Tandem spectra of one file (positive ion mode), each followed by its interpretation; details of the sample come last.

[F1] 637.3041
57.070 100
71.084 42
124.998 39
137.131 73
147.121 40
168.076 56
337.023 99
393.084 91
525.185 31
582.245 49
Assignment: [M+Na]+ of C23H46N6O13; probably Neomycin, NCC1OC(OC2C(CO)OC(OC3C(O)C(N)CC(N)C3OC3OC(CN)C(O)C(O)C3N)C2O)C(N)C(O)C1O or a near isomer. A better scan would help confirm this. Confidence 0.74. Observed at 429 s.
Peak assignments: m/z 168.076 C7H10N3O2+; m/z 137.131 C10H17+; m/z 124.998 C4HN2O3+; m/z 57.070 C4H9+
Ranked candidates for C23H46N6O13 [M+Na]+: 40% Neomycin, NCC1OC(OC2C(CO)OC(OC3C(O)C(N)CC(N)C3OC3OC(CN)C(O)C(O)C3N)C2O)C(N)C(O)C1O; 3% NCC1OC(OC2C(CO)OC(OC3C(O)C(N)CC(N)C3OC3OC(CO)C(N)C(O)C3N)C2O)C(N)C(O)C1O; 57% something else

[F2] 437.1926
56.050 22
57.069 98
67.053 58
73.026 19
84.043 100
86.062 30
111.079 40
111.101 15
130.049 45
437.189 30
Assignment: Ion formula probably C24H30NaO6+. A better scan would help confirm this. Observed at 427 s.

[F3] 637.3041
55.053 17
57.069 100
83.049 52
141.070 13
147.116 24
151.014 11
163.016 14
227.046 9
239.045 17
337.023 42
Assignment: [M+Na]+ of C23H46N6O13; a weak lead is Neomycin, NCC1OC(OC2C(CO)OC(OC3C(O)C(N)CC(N)C3OC3OC(CN)C(O)C(O)C3N)C2O)C(N)C(O)C1O or something close to it. A better scan would help confirm this. Confidence 0.53. Observed at 425 s.
Peak assignments: m/z 239.045 C13H7N2O3+; m/z 147.116 C11H15+; m/z 141.070 C11H9+; m/z 83.049 C5H7O+; m/z 57.069 C4H9+; m/z 55.053 C4H7+
Ranked candidates for C23H46N6O13 [M+Na]+: 53% Neomycin, NCC1OC(OC2C(CO)OC(OC3C(O)C(N)CC(N)C3OC3OC(CN)C(O)C(O)C3N)C2O)C(N)C(O)C1O; 47% something else

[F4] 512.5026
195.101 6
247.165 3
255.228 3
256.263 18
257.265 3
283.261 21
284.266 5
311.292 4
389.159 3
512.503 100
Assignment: Ion formula C32H66NO3+; adduct and structure open. A better scan would help confirm this. Observed at 441 s.

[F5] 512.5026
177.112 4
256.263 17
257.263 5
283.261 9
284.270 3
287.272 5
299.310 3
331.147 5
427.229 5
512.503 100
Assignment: Ion formula probably C32H66NO3+. Observed at 435 s.

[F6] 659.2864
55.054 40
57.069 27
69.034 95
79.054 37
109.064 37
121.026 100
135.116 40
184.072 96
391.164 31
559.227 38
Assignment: Fragments with one fitting formula: 135.116 C10H15+, 79.054 C6H7+, 69.034 C4H5O+, 55.054 C4H7+. Observed at 423 s.

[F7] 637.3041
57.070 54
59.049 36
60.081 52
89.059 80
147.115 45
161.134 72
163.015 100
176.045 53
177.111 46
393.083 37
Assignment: [M+Na]+ of C23H46N6O13; a weak lead is Neomycin, NCC1OC(OC2C(CO)OC(OC3C(O)C(N)CC(N)C3OC3OC(CN)C(O)C(O)C3N)C2O)C(N)C(O)C1O or something close to it. A better scan would help confirm this. Confidence 0.51. Observed at 429 s.
Peak assignments: m/z 176.045 C8H6N3O2+; m/z 89.059 C4H9O2+; m/z 60.081 C3H10N+; m/z 59.049 C3H7O+; m/z 57.070 C4H9+
Ranked candidates for C23H46N6O13 [M+Na]+: 51% Neomycin, NCC1OC(OC2C(CO)OC(OC3C(O)C(N)CC(N)C3OC3OC(CN)C(O)C(O)C3N)C2O)C(N)C(O)C1O; 49% something else

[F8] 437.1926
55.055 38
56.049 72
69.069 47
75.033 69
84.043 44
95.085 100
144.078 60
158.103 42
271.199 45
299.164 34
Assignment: Ion formula probably C24H30NaO6+. A better scan would help confirm this. Observed at 431 s.

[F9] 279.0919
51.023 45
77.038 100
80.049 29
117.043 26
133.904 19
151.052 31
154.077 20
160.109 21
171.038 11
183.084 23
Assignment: Ion formula C18H16OP+; adduct and structure open. A better scan would help confirm this. Observed at 429 s.

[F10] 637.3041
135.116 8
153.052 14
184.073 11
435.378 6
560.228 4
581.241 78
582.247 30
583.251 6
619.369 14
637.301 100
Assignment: Ion formula probably C23H46N6NaO13+. A better scan would help confirm this. Confidence 0.83. Observed at 426 s.
Peak assignments: m/z 637.301 C23H46N6NaO13+ precursor; m/z 581.241 C19H38N6NaO13+ (loss of C4H8); m/z 135.116 C10H15+

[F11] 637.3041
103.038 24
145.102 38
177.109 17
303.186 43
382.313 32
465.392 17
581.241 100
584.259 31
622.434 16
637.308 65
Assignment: Neutral losses: C4H8 to 581.241. Fragments with one fitting formula: 145.102 C11H13+. Observed at 428 s.

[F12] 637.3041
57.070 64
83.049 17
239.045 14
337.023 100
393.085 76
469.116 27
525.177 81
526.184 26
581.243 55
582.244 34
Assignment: Ion formula probably C33H51O8P2+. Confidence 0.80. Observed at 420 s.
Peak assignments: m/z 581.243 C29H43O8P2+ (loss of C4H8); m/z 525.177 C25H35O8P2+; m/z 469.116 C21H27O8P2+; m/z 393.085 C15H23O8P2+; m/z 337.023 C11H15O8P2+; m/z 83.049 C5H7O+; m/z 57.070 C4H9+

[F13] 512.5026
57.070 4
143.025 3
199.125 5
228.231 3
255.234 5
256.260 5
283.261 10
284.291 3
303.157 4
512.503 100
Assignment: Ion formula probably C32H66NO3+. A better scan would help confirm this. Observed at 440 s.

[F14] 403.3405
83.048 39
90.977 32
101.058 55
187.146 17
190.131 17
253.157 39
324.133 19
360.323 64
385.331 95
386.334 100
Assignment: Ion formula probably C23H47O5+. A better scan would help confirm this. Some main peaks are unassigned, so the spectrum may be mixed. Observed at 431 s.

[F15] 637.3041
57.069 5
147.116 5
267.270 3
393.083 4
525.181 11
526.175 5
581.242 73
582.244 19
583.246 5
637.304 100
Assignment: Ion formula probably C23H46N6NaO13+. A better scan would help confirm this. Confidence 0.84. Observed at 425 s.
Peak assignments: m/z 637.304 C23H46N6NaO13+ precursor; m/z 581.242 C19H38N6NaO13+ (loss of C4H8); m/z 147.116 C11H15+; m/z 57.069 C4H9+

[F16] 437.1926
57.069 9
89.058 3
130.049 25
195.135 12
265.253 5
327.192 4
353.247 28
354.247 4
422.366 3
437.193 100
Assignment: Ion formula probably C24H30NaO6+. A better scan would help confirm this. Observed at 430 s.

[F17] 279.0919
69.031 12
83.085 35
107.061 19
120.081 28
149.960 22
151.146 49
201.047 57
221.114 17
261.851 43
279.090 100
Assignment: Fragments with one fitting formula: 120.081 C8H10N+, 107.061 C6H7N2+. Often a marker: 120.081 (phenylalanine immonium); isomers are possible. Observed at 434 s.

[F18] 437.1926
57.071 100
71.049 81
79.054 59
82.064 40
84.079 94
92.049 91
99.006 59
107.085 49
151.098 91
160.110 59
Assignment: Fragments with one fitting formula: 107.085 C8H11+, 92.049 C6H6N+, 79.054 C6H7+. Observed at 436 s.

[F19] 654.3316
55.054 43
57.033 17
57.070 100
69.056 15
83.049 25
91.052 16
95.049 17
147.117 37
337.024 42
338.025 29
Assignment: Ion formula probably C33H54NO8P2+. Confidence 0.75. Observed at 425 s.
Peak assignments: m/z 147.117 C11H15+; m/z 95.049 C6H7O+; m/z 83.049 C5H7O+; m/z 57.070 C4H9+; m/z 57.033 C3H5O+; m/z 55.054 C4H7+
Ranked candidates for C33H50O8P2 [M+NH4]+: 41% CC(C)(C)c1ccc(OP2(=O)OCC3(CO2)COP(=O)(Oc2ccc(C(C)(C)C)cc2C(C)(C)C)OC3)c(C(C)(C)C)c1; 59% something else

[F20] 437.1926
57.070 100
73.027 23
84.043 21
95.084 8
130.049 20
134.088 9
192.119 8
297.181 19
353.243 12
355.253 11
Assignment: Ion formula probably C24H30NaO6+. A better scan would help confirm this. Observed at 430 s.

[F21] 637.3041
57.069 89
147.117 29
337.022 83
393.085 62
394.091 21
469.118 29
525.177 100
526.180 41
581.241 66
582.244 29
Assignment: Ion formula probably C33H51O8P2+. Confidence 0.80. Observed at 425 s.
Peak assignments: m/z 581.241 C29H43O8P2+ (loss of C4H8); m/z 525.177 C25H35O8P2+; m/z 469.118 C21H27O8P2+; m/z 393.085 C15H23O8P2+; m/z 147.117 C11H15+; m/z 57.069 C4H9+

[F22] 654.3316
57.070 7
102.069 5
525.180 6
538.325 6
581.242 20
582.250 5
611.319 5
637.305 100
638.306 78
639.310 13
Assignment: C33H54NO8P2+; most likely C33H50O8P2 as [M+NH4]+. No structure assigned. A better scan would help confirm this. Confidence 0.70. Observed at 424 s.
Peak assignments: m/z 637.305 C33H51O8P2+ (loss of NH3); m/z 581.242 C29H43O8P2+ (loss of C4H11N); m/z 525.180 C25H35O8P2+; m/z 57.070 C4H9+
Ranked candidates for C33H50O8P2 [M+NH4]+: 29% CC(C)(C)c1ccc(OP2(=O)OCC3(CO2)COP(=O)(Oc2ccc(C(C)(C)C)cc2C(C)(C)C)OC3)c(C(C)(C)C)c1; 71% something else

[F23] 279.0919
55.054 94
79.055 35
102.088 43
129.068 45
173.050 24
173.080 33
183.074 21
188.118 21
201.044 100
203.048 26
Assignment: Ion formula probably C18H16OP+. Observed at 429 s.

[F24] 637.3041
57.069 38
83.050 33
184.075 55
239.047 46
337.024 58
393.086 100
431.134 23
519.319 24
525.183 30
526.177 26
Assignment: Fragments with one fitting formula: 83.050 C5H7O+, 57.069 C4H9+. Observed at 428 s.

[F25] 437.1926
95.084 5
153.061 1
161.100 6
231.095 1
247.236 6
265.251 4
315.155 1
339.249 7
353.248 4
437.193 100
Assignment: Ion formula probably C24H30NaO6+. A better scan would help confirm this. Observed at 432 s.

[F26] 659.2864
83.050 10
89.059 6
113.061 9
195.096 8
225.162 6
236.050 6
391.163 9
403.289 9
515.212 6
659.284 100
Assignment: C33H50NaO8P2+; most likely C33H50O8P2 as [M+Na]+. No structure assigned. Another ion of the same compound would help confirm this. Confidence 0.70. Observed at 424 s.
Peak assignments: m/z 659.284 C33H50NaO8P2+ precursor; m/z 515.212 C28H37O5P2+; m/z 83.050 C5H7O+

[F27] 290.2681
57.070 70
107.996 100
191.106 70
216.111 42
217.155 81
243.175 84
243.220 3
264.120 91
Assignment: Ion formula probably C16H36NO3+. A better scan would help confirm this. Some main peaks are unassigned, so the spectrum may be mixed. Observed at 436 s.

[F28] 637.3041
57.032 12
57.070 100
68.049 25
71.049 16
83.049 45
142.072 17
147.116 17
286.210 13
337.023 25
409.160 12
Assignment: [M+Na]+ of C23H46N6O13; a weak lead is Neomycin, NCC1OC(OC2C(CO)OC(OC3C(O)C(N)CC(N)C3OC3OC(CN)C(O)C(O)C3N)C2O)C(N)C(O)C1O or something close to it. A better scan would help confirm this. Confidence 0.56. Observed at 428 s.
Peak assignments: m/z 409.160 C16H27NO11+•; m/z 286.210 C12H29N3NaO3+; m/z 147.116 C11H15+; m/z 83.049 C5H7O+; m/z 71.049 C4H7O+; m/z 68.049 C4H6N+; m/z 57.070 C4H9+
Ranked candidates for C23H46N6O13 [M+Na]+: 56% Neomycin, NCC1OC(OC2C(CO)OC(OC3C(O)C(N)CC(N)C3OC3OC(CN)C(O)C(O)C3N)C2O)C(N)C(O)C1O; 4% NCC1OC(OC2C(CO)OC(OC3C(O)C(N)CC(N)C3OC3OC(CN)C(O)C(O)C3N)C2O)C(N)(O)CC1O; 40% something else

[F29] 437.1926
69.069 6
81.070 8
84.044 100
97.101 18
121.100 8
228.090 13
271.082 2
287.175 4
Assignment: Ion formula probably C24H30NaO6+. A better scan would help confirm this. Some main peaks are unassigned, so the spectrum may be mixed. Observed at 427 s.

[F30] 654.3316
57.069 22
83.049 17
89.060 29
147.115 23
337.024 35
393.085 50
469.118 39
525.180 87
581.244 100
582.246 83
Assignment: C33H54NO8P2+; most likely C33H50O8P2 as [M+NH4]+. No structure assigned. Confidence 0.72. Observed at 424 s.
Peak assignments: m/z 581.244 C29H43O8P2+ (loss of C4H11N); m/z 525.180 C25H35O8P2+; m/z 469.118 C21H27O8P2+; m/z 393.085 C15H23O8P2+; m/z 337.024 C11H15O8P2+; m/z 83.049 C5H7O+; m/z 57.069 C4H9+
Ranked candidates for C33H50O8P2 [M+NH4]+: 46% CC(C)(C)c1ccc(OP2(=O)OCC3(CO2)COP(=O)(Oc2ccc(C(C)(C)C)cc2C(C)(C)C)OC3)c(C(C)(C)C)c1; 54% something else

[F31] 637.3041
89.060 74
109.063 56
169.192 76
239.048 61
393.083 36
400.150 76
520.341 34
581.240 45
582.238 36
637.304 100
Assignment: Ion formula probably C23H46N6NaO13+. A better scan would help confirm this. Confidence 0.79. Observed at 429 s.
Peak assignments: m/z 637.304 C23H46N6NaO13+ precursor; m/z 581.240 C19H38N6NaO13+ (loss of C4H8); m/z 109.063 C5H10NaO+; m/z 89.060 C4H9O2+

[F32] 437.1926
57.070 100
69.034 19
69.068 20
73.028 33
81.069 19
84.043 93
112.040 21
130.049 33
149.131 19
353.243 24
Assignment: Ion formula probably C24H30NaO6+. A better scan would help confirm this. Observed at 429 s.

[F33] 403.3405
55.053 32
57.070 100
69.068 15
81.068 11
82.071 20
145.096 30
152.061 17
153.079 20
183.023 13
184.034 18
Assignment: Ion formula probably C23H47O5+. A better scan would help confirm this. Observed at 432 s.

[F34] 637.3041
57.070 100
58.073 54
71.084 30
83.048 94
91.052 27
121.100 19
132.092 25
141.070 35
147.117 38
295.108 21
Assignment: [M+Na]+ of C23H46N6O13; a weak lead is Neomycin, NCC1OC(OC2C(CO)OC(OC3C(O)C(N)CC(N)C3OC3OC(CN)C(O)C(O)C3N)C2O)C(N)C(O)C1O or something close to it. Confidence 0.57. Observed at 426 s.
Peak assignments: m/z 147.117 C11H15+; m/z 141.070 C11H9+; m/z 121.100 C9H13+; m/z 83.048 C5H7O+; m/z 57.070 C4H9+
Ranked candidates for C23H46N6O13 [M+Na]+: 57% Neomycin, NCC1OC(OC2C(CO)OC(OC3C(O)C(N)CC(N)C3OC3OC(CN)C(O)C(O)C3N)C2O)C(N)C(O)C1O; 43% something else

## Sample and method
Species: Tunicata
Acquired on: 6545 Q-TOF LC/MS
Preparation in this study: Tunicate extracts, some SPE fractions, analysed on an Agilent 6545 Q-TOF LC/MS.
Material: tunicate
Method: Agilent 6545 Q-TOF LC/MS
Title: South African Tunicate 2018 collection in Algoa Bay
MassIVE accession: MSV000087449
